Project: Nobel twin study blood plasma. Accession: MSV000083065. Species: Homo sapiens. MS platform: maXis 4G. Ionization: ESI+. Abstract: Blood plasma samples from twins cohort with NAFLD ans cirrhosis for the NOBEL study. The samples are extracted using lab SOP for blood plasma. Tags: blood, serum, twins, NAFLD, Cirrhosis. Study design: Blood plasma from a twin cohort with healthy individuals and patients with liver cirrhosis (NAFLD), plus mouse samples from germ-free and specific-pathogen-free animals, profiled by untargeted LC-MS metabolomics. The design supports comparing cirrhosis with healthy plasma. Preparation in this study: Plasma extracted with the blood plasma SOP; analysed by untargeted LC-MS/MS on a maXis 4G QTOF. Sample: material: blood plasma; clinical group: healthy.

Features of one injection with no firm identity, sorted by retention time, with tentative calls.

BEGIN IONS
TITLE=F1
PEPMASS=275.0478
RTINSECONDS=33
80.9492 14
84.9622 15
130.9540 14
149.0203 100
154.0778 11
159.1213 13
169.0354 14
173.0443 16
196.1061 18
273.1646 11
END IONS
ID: Best ion formula, uncertain: C13H11N2O3S+. This scan alone may not settle the call. Much of the strong signal is not assigned to this ion.

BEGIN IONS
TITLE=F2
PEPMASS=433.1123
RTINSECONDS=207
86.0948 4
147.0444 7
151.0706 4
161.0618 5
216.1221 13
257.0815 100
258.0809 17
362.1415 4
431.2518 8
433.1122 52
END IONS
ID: Best ion formula, uncertain: C21H21O10+. This scan alone may not settle the call.

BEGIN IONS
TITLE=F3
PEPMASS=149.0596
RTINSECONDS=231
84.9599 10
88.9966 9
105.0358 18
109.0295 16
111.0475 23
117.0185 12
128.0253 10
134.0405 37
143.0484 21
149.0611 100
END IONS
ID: Unknown.

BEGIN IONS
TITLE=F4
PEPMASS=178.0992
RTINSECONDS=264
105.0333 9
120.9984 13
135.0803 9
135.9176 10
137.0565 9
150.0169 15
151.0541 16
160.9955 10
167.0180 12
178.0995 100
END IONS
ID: Fragments with one fitting formula: 135.0803 C9H11O+.

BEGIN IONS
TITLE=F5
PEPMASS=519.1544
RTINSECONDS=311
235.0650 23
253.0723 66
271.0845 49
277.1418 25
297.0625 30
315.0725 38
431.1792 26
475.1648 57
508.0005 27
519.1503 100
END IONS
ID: Mass differences fit CO2 to 475.1648.

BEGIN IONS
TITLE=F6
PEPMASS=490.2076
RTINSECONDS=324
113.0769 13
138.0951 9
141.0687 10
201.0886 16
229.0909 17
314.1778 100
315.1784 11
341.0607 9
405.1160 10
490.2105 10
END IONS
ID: Best ion formula, uncertain: C25H32NO9+. This scan alone may not settle the call.

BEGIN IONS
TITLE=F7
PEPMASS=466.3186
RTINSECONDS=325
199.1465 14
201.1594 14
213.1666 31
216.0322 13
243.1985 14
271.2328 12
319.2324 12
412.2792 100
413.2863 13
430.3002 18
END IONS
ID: No confident match or formula.

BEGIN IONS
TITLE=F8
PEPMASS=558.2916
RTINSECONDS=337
149.0944 13
165.0905 28 C10H13O2+
184.0736 18
203.1048 19
205.1222 14 C13H17O2+
329.2133 14 C24H27N+•
330.2108 11
347.2208 100 C21H31O4+
348.2236 17
387.2142 48
END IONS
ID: Likely formula C27H40O11 ([M+NH4]+, ion C27H44NO11+). Estimated probability 0.81.
